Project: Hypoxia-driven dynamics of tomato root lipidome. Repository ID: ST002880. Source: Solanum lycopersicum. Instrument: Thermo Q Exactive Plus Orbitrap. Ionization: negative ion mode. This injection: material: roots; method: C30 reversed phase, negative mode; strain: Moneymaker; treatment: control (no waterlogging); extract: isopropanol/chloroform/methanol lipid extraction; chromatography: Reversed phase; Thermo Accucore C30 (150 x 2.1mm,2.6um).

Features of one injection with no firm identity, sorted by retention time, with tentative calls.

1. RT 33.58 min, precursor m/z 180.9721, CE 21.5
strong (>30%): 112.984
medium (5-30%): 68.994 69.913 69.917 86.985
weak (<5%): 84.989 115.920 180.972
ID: Reads as inorganic or metal-containing ion.

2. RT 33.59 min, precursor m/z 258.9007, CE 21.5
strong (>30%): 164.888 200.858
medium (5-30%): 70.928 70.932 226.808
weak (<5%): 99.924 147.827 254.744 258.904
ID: Reads as inorganic or metal-containing ion. This scan alone may not settle the call.

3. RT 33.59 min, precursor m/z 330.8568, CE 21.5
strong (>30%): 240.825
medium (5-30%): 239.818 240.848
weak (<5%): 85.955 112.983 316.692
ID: Reads as inorganic or metal-containing ion. This scan alone may not settle the call.

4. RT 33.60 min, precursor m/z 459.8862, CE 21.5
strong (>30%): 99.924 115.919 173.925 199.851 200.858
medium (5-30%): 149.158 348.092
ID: Reads as inorganic or metal-containing ion.

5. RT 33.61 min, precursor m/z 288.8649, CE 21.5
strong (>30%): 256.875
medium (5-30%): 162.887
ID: Reads as inorganic or metal-containing ion.

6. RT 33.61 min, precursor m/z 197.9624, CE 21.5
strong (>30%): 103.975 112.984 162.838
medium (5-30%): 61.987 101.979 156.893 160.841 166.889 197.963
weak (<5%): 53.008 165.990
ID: Reads as inorganic or metal-containing ion. The spectrum may be mixed.

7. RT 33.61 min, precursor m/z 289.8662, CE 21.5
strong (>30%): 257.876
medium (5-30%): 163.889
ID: Reads as inorganic or metal-containing ion. This scan alone may not settle the call.

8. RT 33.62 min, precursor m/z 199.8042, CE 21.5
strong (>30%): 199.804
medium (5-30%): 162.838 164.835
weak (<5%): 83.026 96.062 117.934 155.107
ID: Reads as inorganic or metal-containing ion. This scan alone may not settle the call.

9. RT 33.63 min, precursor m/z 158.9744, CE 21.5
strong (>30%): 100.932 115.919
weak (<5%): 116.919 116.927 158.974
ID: Reads as inorganic or metal-containing ion.

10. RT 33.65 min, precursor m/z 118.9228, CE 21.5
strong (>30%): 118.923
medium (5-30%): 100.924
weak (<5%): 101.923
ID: Reads as inorganic or metal-containing ion. This scan alone may not settle the call.

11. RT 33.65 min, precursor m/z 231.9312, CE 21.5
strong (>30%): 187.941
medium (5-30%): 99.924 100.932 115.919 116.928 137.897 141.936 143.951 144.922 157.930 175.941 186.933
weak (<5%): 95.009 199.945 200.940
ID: Reads as inorganic or metal-containing ion.

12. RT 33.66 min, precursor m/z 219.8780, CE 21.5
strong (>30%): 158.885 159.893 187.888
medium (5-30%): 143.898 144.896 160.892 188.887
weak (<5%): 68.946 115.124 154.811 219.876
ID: Reads as inorganic or metal-containing ion.

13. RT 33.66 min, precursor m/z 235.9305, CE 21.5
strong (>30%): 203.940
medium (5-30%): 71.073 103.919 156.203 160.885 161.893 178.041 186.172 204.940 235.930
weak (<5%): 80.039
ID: Reads as inorganic or metal-containing ion. The spectrum may be mixed.

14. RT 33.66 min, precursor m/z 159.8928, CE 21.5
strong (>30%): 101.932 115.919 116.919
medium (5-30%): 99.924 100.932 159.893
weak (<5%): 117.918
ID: Reads as inorganic or metal-containing ion. The spectrum may be mixed.

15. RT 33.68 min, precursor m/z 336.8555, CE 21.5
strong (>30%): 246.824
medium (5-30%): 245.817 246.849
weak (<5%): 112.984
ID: Reads as inorganic or metal-containing ion. This scan alone may not settle the call.

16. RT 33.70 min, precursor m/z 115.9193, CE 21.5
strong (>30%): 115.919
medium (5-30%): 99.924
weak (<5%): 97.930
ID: Reads as inorganic or metal-containing ion. This scan alone may not settle the call.
